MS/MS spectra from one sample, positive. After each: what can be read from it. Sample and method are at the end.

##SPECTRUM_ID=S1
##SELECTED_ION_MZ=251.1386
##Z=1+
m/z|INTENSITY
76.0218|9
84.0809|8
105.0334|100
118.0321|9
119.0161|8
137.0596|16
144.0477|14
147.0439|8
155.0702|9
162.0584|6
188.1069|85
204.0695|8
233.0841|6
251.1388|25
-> Likely 2-amino-6-(phenylformamido)hexanoic acid, NC(CCCCNC(=O)c1ccccc1)C(=O)O (C13H18N2O3, [M+H]+). Confidence 0.72. Observed at 57 s.
Annotated peaks: 251.1388 C13H19N2O3+ (precursor) | 188.1069 C12H14NO+ | 155.0702 C8H11O3+ | 147.0439 C9H7O2+ | 137.0596 C8H9O2+ | 105.0334 C7H5O+ benzoyl | 84.0809 C5H10N+
Candidates for C13H18N2O3 [M+H]+, with the chance of each: 2-amino-6-(phenylformamido)hexanoic acid, NC(CCCCNC(=O)c1ccccc1)C(=O)O (0.72) | 6-amino-2-benzamidohexanoic acid, NCCCCC(NC(=O)c1ccccc1)C(=O)O (0.05) | something else (0.23)

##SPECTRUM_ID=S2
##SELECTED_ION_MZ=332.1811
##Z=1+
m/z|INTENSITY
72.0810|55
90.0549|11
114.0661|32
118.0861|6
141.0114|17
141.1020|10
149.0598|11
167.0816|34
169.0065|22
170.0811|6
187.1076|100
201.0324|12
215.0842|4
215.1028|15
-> [M+H]+ of C14H25N3O6; a weak lead is Asp-Val-Val, CC(C)C(NC(=O)C(NC(=O)C(N)CC(=O)O)C(C)C)C(=O)O or something close to it. Confidence 0.51. Observed at 57 s.
Annotated peaks: 215.1028 C9H15N2O4+ | 187.1076 C8H15N2O3+ | 170.0811 C8H12NO3+ | 167.0816 C8H11N2O2+ | 149.0598 C9H9O2+ | 141.1020 C7H13N2O+ | 118.0861 C5H12NO2+ | 114.0661 C4H8N3O+ | 90.0549 C3H8NO2+ | 72.0810 C4H10N+
Candidates for C14H25N3O6 [M+H]+, with the chance of each: Asp-Val-Val, CC(C)C(NC(=O)C(NC(=O)C(N)CC(=O)O)C(C)C)C(=O)O (0.16) | Val-Asp-Val, CC(C)C(N)C(=O)NC(CC(=O)O)C(=O)NC(C(=O)O)C(C)C (0.03) | something else (0.81)

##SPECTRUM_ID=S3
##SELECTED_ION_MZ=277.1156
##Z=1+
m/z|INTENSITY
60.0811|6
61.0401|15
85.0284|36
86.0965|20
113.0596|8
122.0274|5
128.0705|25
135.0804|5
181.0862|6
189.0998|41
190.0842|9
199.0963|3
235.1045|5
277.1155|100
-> Best ion formula, uncertain: C12H18N2NaO4+. Confidence 0.56. Observed at 58 s.
Annotated peaks: 277.1155 C12H18N2NaO4+ (precursor) | 235.1045 C10H16N2NaO3+ | 199.0963 C10H15O4+ | 190.0842 C9H13NNaO2+ | 189.0998 C9H14N2NaO+ | 181.0862 C10H13O3+ | 135.0804 C9H11O+ | 128.0705 C6H10NO2+ | 113.0596 C6H9O2+ | 86.0965 C5H12N+ | 85.0284 C4H5O2+ | 60.0811 C3H10N+

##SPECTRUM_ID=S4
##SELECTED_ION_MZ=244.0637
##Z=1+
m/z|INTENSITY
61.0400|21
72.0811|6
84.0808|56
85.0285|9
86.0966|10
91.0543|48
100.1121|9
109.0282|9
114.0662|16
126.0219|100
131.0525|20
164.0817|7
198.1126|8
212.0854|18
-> Tentatively phenylacetyltaurine, O=C(Cc1ccccc1)NCCS(=O)(=O)O (C10H13NO4S, [M+H]+). Confidence 0.56. Observed at 58 s.
Annotated peaks: 131.0525 C6H11OS+ | 126.0219 C2H8NO3S+ | 109.0282 C6H5O2+ | 91.0543 C7H7+ | 85.0285 C4H5O2+ | 84.0808 C5H10N+ | 72.0811 C4H10N+
Candidates for C10H13NO4S [M+H]+, with the chance of each: phenylacetyltaurine, O=C(Cc1ccccc1)NCCS(=O)(=O)O (0.56) | something else (0.44)

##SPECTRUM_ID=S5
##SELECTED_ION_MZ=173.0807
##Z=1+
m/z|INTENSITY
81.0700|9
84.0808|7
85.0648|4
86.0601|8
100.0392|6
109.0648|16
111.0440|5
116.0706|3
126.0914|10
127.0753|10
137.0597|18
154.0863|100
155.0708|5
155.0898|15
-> Ion C8H13O4+, likely [M+H]+ of C8H12O4; structure open. Some main peaks are unassigned, so the spectrum may be mixed. Observed at 59 s.

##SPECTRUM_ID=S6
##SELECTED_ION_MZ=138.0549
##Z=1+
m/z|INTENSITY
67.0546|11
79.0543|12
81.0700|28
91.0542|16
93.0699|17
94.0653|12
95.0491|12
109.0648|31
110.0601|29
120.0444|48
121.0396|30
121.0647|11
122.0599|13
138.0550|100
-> Ion formula C7H8NO2+; adduct and structure open. Observed at 59 s.

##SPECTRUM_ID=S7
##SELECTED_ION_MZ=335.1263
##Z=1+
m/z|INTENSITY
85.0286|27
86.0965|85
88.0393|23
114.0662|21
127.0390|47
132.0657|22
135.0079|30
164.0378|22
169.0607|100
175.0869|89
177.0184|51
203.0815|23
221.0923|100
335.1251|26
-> Likely calcium adduct ion: CaC13H24N2O4Na+. Confidence 0.52. Observed at 61 s.

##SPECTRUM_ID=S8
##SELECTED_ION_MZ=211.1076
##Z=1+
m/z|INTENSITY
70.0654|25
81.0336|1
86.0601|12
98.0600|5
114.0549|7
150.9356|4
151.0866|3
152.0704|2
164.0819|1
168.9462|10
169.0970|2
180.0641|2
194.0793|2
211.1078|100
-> [M+H]+ of C10H14N2O3; a weak lead is Cyclic-Pro-hyp, O=C1C2CC(O)CN2C(=O)C2CCCN12 or something close to it. Class: Carboxylic acids and derivatives. Confidence 0.58. Observed at 61 s.
Annotated peaks: 211.1078 C10H15N2O3+ (precursor) | 169.0970 C8H13N2O2+ | 152.0704 C8H10NO2+ | 151.0866 C8H11N2O+ | 114.0549 C5H8NO2+ | 98.0600 C5H8NO+ | 86.0601 C4H8NO+ | 81.0336 C5H5O+ | 70.0654 C4H8N+
Candidates for C10H14N2O3 [M+H]+, with the chance of each: Cyclic-Pro-hyp, O=C1C2CC(O)CN2C(=O)C2CCCN12 (0.58) | something else (0.42)

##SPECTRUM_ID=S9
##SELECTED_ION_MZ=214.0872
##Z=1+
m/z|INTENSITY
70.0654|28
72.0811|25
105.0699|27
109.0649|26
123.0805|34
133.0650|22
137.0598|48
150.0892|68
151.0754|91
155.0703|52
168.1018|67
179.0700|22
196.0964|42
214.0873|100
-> Best ion formula, uncertain: C8H17NNaO2S+. Another ion of the same compound would help confirm this. Observed at 61 s.

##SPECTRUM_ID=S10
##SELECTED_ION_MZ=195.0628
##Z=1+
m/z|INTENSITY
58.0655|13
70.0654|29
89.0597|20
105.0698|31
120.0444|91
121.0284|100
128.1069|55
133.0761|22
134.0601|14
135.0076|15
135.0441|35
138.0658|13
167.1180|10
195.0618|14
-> Low-mass fragments fit 138.0658 C6H8N3O+, 89.0597 C4H9O2+, 58.0655 C3H8N+. Observed at 61 s.

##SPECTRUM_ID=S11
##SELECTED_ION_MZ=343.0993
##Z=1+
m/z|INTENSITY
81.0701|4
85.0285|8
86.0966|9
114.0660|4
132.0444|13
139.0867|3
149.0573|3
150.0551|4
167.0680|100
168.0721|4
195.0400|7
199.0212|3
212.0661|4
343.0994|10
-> Ion C13H20NaO9+, likely [M+Na]+ of C13H20O9; structure open. Confidence 0.80. Observed at 62 s.
Annotated peaks: 343.0994 C13H20NaO9+ (precursor) | 167.0680 C7H12NaO3+ | 85.0285 C4H5O2+

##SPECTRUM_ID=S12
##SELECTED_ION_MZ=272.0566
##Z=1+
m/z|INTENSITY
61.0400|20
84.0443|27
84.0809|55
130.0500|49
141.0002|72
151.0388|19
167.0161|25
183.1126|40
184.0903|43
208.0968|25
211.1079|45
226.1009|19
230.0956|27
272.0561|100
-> Ion C9H15NNaO5S+, likely [M+Na]+ of C9H15NO5S; structure open. This scan alone may not settle the call. Confidence 0.74. Observed at 62 s.
Annotated peaks: 272.0561 C9H15NNaO5S+ (precursor) | 167.0161 C8H7O2S+ | 151.0388 C8H7O3+ | 141.0002 C6H5O2S+ | 130.0500 C5H8NO3+ | 84.0809 C5H10N+ | 84.0443 C4H6NO+

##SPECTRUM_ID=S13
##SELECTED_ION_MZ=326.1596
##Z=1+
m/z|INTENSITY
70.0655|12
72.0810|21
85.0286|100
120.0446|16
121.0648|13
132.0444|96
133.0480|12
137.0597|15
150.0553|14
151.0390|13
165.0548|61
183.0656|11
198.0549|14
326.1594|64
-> Ion C16H24NO6+, likely [M+H]+ of C16H23NO6; structure open. Confidence 0.74. Observed at 63 s.
Annotated peaks: 326.1594 C16H24NO6+ (precursor) | 183.0656 C9H11O4+ | 165.0548 C9H9O3+ | 151.0390 C8H7O3+ | 150.0553 C8H8NO2+ | 137.0597 C8H9O2+ | 132.0444 C8H6NO+ | 121.0648 C8H9O+ | 120.0446 C7H6NO+ | 85.0286 C4H5O2+ | 72.0810 C4H10N+ | 70.0655 C4H8N+

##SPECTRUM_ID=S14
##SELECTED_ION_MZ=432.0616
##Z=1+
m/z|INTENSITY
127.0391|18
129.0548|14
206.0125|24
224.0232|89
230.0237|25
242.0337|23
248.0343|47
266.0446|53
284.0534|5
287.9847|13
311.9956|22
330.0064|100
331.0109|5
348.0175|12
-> Low-mass fragments fit 129.0548 C6H9O3+, 127.0391 C6H7O3+. Formula candidates: C20H13F3N3O3S+ (score 0.59, explains 100%). Observed at 63 s.

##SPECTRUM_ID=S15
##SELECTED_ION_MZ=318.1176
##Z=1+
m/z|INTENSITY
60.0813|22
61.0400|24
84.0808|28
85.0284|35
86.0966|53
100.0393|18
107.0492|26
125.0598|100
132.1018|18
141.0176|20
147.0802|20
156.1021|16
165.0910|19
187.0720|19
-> Best ion formula, uncertain: C13H20NO8+. This scan alone may not settle the call. Confidence 0.89. Observed at 64 s.
Annotated peaks: 165.0910 C10H13O2+ | 156.1021 C8H14NO2+ | 147.0802 C10H11O+ | 141.0176 C6H5O4+ | 125.0598 C7H9O2+ | 107.0492 C7H7O+ | 85.0284 C4H5O2+

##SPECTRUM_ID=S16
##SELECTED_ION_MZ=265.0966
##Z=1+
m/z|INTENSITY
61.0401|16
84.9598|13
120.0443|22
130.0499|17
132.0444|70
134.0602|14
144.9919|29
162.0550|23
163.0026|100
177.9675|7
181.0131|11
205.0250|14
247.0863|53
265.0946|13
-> Ion C16H13N2O2+, likely [M+H]+ of C16H12N2O2; structure open. Confidence 0.80. Observed at 64 s.
Annotated peaks: 265.0946 C16H13N2O2+ (precursor) | 247.0863 C16H11N2O+ | 162.0550 C9H8NO2+ | 134.0602 C8H8NO+ | 132.0444 C8H6NO+ | 120.0443 C7H6NO+
Candidates for C16H12N2O2 [M+H]+, with the chance of each: 2-(3-oxo-1,2-dihydroindol-2-yl)-1,2-dihydroindol-3-one, O=C1c2ccccc2NC1C1Nc2ccccc2C1=O (0.29) | 3-(2-oxo-1,3-dihydroindol-3-yl)-1,3-dihydroindol-2-one, O=C1Nc2ccccc2C1C1C(=O)Nc2ccccc21 (0.05) | 1-(3-oxo-1,2-dihydroindol-2-yl)-2H-indol-3-one, O=C1CN(C2Nc3ccccc3C2=O)c2ccccc21 (0.04) | something else (0.62)

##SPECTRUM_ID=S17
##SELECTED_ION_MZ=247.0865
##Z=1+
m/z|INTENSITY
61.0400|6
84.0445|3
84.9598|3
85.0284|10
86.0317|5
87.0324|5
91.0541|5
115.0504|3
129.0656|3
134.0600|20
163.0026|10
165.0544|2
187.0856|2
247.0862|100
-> Best ion formula, uncertain: C16H11N2O+. Another ion of the same compound would help confirm this. Observed at 65 s.

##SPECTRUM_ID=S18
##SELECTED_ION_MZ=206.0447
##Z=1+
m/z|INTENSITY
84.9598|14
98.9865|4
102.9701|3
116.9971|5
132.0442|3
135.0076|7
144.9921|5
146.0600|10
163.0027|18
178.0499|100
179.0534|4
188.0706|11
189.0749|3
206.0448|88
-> Likely xanthurenic acid, O=C(O)c1cc(O)c2cccc(O)c2n1 (C10H7NO4, [M+H]+). Confidence 0.71. Observed at 66 s.
Annotated peaks: 206.0448 C10H8NO4+ (precursor) | 178.0499 C9H8NO3+
Candidates for C10H7NO4 [M+H]+, with the chance of each: xanthurenic acid, O=C(O)c1cc(O)c2cccc(O)c2n1 (0.71) | something else (0.29)

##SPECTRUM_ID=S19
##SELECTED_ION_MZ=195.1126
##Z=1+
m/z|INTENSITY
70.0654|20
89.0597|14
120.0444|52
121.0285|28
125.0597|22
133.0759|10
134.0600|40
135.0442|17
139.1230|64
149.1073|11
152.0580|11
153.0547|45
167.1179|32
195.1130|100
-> Ion C10H15N2O2+, likely [M+H]+ of C10H14N2O2; structure open. Confidence 0.75. Observed at 67 s.
Annotated peaks: 195.1130 C10H15N2O2+ (precursor) | 167.1179 C9H15N2O+ | 152.0580 C7H8N2O2+• | 149.1073 C9H13N2+ | 139.1230 C8H15N2+ | 135.0442 C8H7O2+ | 134.0600 C8H8NO+ | 133.0759 C8H9N2+ | 125.0597 C7H9O2+ | 121.0285 C7H5O2+ | 120.0444 C7H6NO+ | 70.0654 C4H8N+
Candidates for C10H14N2O2 [M+H]+, with the chance of each: O=C1C2CCCN2C(=O)C2CCCN12 (0.11) | something else (0.89)

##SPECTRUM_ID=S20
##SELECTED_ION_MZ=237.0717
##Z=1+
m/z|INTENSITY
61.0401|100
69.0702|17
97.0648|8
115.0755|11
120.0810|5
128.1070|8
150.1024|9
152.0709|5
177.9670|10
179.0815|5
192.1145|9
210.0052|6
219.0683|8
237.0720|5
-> Losses from the precursor: C6H8O6 to 61.0401. Low-mass fragments fit 115.0755 C6H11O2+, 97.0648 C6H9O+, 69.0702 C5H9+. Formula candidates: C8H17N2O2S2+ (score 0.12, explains 50%); C7H13N2O7+ (score 0.10, explains 38%). Observed at 67 s.

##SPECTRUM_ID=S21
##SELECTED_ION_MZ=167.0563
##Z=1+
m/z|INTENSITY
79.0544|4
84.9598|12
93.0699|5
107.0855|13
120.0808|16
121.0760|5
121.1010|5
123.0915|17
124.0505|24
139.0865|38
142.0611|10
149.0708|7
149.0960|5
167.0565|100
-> Ion C6H7N4O2+, likely [M+H]+ of C6H6N4O2; structure open. Observed at 68 s.

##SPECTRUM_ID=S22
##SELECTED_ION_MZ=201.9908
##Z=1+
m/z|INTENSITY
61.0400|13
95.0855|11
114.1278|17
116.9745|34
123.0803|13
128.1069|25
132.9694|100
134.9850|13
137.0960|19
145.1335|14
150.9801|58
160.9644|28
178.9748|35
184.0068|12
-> Reads as inorganic or metal-containing ion. Confidence 0.80. Observed at 68 s.

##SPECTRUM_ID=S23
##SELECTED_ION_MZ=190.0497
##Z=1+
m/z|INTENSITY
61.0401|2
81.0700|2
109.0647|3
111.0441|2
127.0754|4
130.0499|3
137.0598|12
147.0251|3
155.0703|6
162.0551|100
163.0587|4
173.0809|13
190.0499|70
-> Tentatively Kynurenic acid, O=C(O)c1cc(=O)c2ccccc2[nH]1 (C10H7NO3, [M+H]+). Confidence 0.63. Observed at 68 s.
Annotated peaks: 190.0499 C10H8NO3+ (precursor) | 162.0551 C9H8NO2+
Candidates for C10H7NO3 [M+H]+, with the chance of each: Kynurenic acid, O=C(O)c1cc(=O)c2ccccc2[nH]1 (0.63) | 8-hydroxy-2-quinolinecarboxylic acid, O=C(O)c1ccc2cccc(O)c2n1 (0.06) | something else (0.31)

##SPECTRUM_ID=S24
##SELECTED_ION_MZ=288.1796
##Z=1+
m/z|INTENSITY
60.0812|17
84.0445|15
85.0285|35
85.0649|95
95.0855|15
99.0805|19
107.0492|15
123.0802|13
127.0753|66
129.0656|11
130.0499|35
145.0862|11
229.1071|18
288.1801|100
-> Ion C14H26NO5+, likely [M+H]+ of C14H25NO5; structure open. Confidence 0.87. Observed at 68 s.
Annotated peaks: 288.1801 C14H26NO5+ (precursor) | 229.1071 C11H17O5+ | 145.0862 C7H13O3+ | 130.0499 C5H8NO3+ | 127.0753 C7H11O2+ | 123.0802 C8H11O+ | 107.0492 C7H7O+ | 99.0805 C6H11O+ | 95.0855 C7H11+ | 85.0649 C5H9O+ | 85.0285 C4H5O2+ | 84.0445 C4H6NO+ | 60.0812 C3H10N+
Candidates for C14H25NO5 [M+H]+, with the chance of each: C[N+](C)(C)CC(CC(=O)[O-])OC(=O)CC1CCCCO1 (in silico) (0.09) | something else (0.91)

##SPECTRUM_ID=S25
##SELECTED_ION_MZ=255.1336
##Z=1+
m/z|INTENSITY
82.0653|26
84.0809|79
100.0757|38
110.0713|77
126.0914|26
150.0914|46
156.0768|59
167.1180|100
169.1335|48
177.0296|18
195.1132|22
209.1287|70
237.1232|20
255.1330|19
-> Ion C12H19N2O4+, likely [M+H]+ of C12H18N2O4; structure open. Confidence 0.80. Observed at 69 s.
Annotated peaks: 255.1330 C12H19N2O4+ (precursor) | 237.1232 C12H17N2O3+ | 209.1287 C11H17N2O2+ | 195.1132 C10H15N2O2+ | 169.1335 C9H17N2O+ | 167.1180 C9H15N2O+ | 150.0914 C9H12NO+ | 126.0914 C7H12NO+ | 100.0757 C5H10NO+ | 84.0809 C5H10N+ | 82.0653 C5H8N+
Candidates for C12H18N2O4 [M+H]+, with the chance of each: CC#CC(=O)NCCCCC(NC(C)=O)C(=O)O (in silico) (0.10) | 2-acetamido-6-(5-oxo-2H-pyrrol-1-yl)hexanoic acid, CC(=O)NC(CCCCN1CC=CC1=O)C(=O)O (0.07) | something else (0.83)

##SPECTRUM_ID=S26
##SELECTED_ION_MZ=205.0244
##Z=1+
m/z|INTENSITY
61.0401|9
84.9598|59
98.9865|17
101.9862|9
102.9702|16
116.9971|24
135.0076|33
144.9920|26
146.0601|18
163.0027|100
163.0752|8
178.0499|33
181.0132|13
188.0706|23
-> Likely calcium adduct ion: CaC3H9N4O4+. Confidence 0.65. Observed at 69 s.

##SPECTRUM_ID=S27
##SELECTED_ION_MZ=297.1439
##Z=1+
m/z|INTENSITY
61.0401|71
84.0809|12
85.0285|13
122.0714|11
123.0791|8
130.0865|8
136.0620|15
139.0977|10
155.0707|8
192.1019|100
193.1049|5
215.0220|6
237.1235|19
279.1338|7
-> Ion C14H21N2O5+, likely [M+H]+ of C14H20N2O5; structure open. Confidence 0.75. Observed at 69 s.
Annotated peaks: 279.1338 C14H19N2O4+ | 237.1235 C12H17N2O3+ | 192.1019 C11H14NO2+ | 155.0707 C8H11O3+ | 136.0620 C7H8N2O+• | 130.0865 C6H12NO2+ | 85.0285 C4H5O2+ | 84.0809 C5H10N+

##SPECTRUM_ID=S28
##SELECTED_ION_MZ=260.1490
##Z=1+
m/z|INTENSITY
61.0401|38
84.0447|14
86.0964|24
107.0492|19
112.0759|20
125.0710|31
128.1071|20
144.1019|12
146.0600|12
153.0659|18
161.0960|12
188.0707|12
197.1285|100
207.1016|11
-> Best ion formula, uncertain: C12H22NO5+. This scan alone may not settle the call. Some main peaks are unassigned, so the spectrum may be mixed. Observed at 70 s.

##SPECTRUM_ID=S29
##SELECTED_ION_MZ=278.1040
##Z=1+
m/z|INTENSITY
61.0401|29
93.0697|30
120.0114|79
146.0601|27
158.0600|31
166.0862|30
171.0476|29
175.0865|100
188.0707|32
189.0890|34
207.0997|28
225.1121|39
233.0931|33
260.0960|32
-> Low-mass fragments fit 93.0697 C7H9+. Observed at 70 s.

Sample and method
Sample origin: Homo sapiens
Instrument: Q Exactive
Study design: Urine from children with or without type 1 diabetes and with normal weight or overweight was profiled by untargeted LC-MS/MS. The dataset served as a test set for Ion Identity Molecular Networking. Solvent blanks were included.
Sample: method: C18 RP-UHPLC, positive mode, Q Exactive; material: urine
Project: IIN - Seed Urine Data
Keywords: Urine, Diabetes, Human
Accession: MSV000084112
